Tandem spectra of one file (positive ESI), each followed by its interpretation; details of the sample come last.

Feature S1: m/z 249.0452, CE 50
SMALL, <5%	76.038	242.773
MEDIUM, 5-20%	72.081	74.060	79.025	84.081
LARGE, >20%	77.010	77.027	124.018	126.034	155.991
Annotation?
No annotation. tR 13.5 min.

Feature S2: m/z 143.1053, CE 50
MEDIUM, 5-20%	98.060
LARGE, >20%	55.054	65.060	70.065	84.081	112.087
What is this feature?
Fragments with one fitting formula: 112.087 C5H10N3+, 98.060 C5H8NO+, 84.081 C5H10N+, 70.065 C4H8N+, 55.054 C4H7+. Possible markers: 84.081 (lysine or pipecolate immonium), 70.065 (proline immonium). tR 13.5 min.

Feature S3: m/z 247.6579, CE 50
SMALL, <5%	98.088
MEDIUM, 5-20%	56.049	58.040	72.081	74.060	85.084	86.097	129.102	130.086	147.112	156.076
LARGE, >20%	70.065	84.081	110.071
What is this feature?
No confident match or formula. tR 13.5 min.

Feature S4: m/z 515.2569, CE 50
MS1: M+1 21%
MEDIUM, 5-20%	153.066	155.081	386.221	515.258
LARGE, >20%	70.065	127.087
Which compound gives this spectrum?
Fragments with one fitting formula: 155.081 C7H11N2O2+, 153.066 C7H9N2O2+, 127.087 C6H11N2O+, 70.065 C4H8N+. Possible markers: 70.065 (proline immonium). tR 13.5 min.

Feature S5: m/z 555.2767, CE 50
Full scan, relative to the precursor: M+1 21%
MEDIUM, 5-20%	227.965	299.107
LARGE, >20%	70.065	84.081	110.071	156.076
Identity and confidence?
Fragments with one fitting formula: 156.076 C6H10N3O2+, 110.071 C5H8N3+, 84.081 C5H10N+, 70.065 C4H8N+. Possible markers: 110.071 (histidine immonium), 84.081 (lysine or pipecolate immonium), 70.065 (proline immonium). Tentative formulas, best first: C24H39N6O9+, score 0.11. tR 13.5 min.

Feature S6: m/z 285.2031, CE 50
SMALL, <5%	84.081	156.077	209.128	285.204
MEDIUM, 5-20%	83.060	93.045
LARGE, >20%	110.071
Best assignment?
Tentative formulas, best first: C12H25N6O2+, score 0.79. Top candidate: [M+H]+ of C12H24N6O2. Under C12H25N6O2+: main product ions: 110.071 C5H8N3+, 93.045 C5H5N2+, 83.060 C4H7N2+. The spectrum may be mixed. tR 13.5 min.

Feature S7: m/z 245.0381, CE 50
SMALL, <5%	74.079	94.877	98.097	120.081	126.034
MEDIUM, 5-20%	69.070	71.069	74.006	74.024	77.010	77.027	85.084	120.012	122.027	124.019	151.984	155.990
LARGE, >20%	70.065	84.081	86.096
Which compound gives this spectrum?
Fragments with one fitting formula: 74.024 C2H4NO2+. The spectrum may be mixed. tR 13.5 min.

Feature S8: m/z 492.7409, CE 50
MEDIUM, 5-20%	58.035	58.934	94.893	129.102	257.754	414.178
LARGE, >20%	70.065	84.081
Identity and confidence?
Fragments with one fitting formula: 129.102 C6H13N2O+, 84.081 C5H10N+, 70.065 C4H8N+. Possible markers: 84.081 (lysine or pipecolate immonium), 70.065 (proline immonium). tR 13.5 min.

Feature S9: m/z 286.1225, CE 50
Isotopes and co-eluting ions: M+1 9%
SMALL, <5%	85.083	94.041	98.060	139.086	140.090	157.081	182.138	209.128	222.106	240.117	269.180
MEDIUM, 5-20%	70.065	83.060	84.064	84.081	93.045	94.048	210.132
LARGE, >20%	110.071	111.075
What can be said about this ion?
Likely formula C11H16N4O5 ([M+H]+, ion C11H17N4O5+). Likely class: Carboxylic acids and derivatives. What was isolated is the M+1 isotope of that ion. tR 13.5 min.

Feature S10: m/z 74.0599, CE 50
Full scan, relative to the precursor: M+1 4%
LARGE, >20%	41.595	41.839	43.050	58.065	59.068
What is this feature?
Ion formula probably C3H8NO+. May be an in-source fragment. Much of the strong signal is not assigned to this ion. tR 13.5 min.

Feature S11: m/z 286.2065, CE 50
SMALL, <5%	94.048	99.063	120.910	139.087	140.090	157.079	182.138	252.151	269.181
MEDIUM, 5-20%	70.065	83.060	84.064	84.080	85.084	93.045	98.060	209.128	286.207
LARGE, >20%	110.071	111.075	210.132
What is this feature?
Fragments with one fitting formula: 110.071 C5H8N3+, 84.080 C5H10N+, 83.060 C4H7N2+, 70.065 C4H8N+. Possible markers: 110.071 (histidine immonium). The spectrum may be mixed. tR 13.5 min.

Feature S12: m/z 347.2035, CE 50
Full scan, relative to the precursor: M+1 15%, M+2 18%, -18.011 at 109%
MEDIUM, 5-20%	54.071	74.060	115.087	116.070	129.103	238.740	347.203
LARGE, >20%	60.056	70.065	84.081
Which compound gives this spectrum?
Likely formula C13H26N6O5 ([M+H]+, ion C13H27N6O5+). tR 13.5 min.
Fragment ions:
- 70.065: C4H8N+
- 74.060: C3H8NO+
- 84.081: C5H10N+
- 115.087: C5H11N2O+
- 116.070: C5H10NO2+
- 129.103: C6H13N2O+
- 347.203: C13H27N6O5+ precursor

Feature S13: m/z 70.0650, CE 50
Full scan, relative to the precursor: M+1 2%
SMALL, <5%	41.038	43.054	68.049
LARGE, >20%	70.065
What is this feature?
Composition C4H8N+; not identified further. May be an in-source fragment. tR 13.5 min.
Fragment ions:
- 41.038: C3H5+ (loss of CH3N)
- 43.054: C3H7+ (loss of HCN)
- 70.065: C4H8N+ precursor

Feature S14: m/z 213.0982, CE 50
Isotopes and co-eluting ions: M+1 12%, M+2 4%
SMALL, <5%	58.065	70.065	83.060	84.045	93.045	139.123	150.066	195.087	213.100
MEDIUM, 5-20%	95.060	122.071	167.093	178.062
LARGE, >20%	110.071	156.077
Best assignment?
[M+H]+ of C8H12N4O3; probably Gly-his, NCC(=O)NC(Cc1cnc[nH]1)C(=O)O or a near isomer. Likely class: Carboxylic acids and derivatives. tR 13.5 min.
Fragment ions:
- 70.065: C4H8N+
- 83.060: C4H7N2+
- 93.045: C5H5N2+
- 95.060: C5H7N2+
- 110.071: C5H8N3+
- 122.071: C6H8N3+ (loss of C2H5NO3)
- 150.066: C7H8N3O+ (loss of CH5NO2)
- 156.077: C6H10N3O2+ (loss of C2H3NO)
- 167.093: C7H11N4O+ (loss of CH2O2)
- 178.062: C8H8N3O2+ (loss of H2O + NH3)
- 213.100: C8H13N4O3+ precursor
Candidates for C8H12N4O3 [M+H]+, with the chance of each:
- Gly-his, NCC(=O)NC(Cc1cnc[nH]1)C(=O)O 76%
- other 24%

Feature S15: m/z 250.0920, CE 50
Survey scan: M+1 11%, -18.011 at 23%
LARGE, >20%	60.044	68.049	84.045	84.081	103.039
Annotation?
Ion formula probably C9H16NO7+. This scan alone may not settle the call. tR 13.5 min.
Fragment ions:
- 60.044: C2H6NO+
- 68.049: C4H6N+
- 84.045: C4H6NO+
- 84.081: C5H10N+
- 103.039: C4H7O3+
Candidates, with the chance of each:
- Neuraminic acid, NC1C(O)CC(O)(C(=O)O)OC1C(O)C(O)CO as [M+H-H2O]+ 30%
- NC1C(O)C=C(C(=O)O)OC1C(O)C(O)CO as [M+H]+ 3%
- other 67%

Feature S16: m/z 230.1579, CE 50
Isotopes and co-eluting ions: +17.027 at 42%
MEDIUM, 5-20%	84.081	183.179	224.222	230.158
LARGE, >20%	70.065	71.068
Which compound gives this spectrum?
Composition C11H21N2O3+; not identified further. Likely class: Carboxylic acids and derivatives. What was isolated is the M+1 isotope of that ion. tR 13.5 min.

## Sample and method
Organism or sample type: Escherichia coli
Instrument: Thermo Orbitrap Exploris 240
Material: culture supernatant
Dose: 4x MIC
Time: 0 h
Strain: clinical isolate
Title: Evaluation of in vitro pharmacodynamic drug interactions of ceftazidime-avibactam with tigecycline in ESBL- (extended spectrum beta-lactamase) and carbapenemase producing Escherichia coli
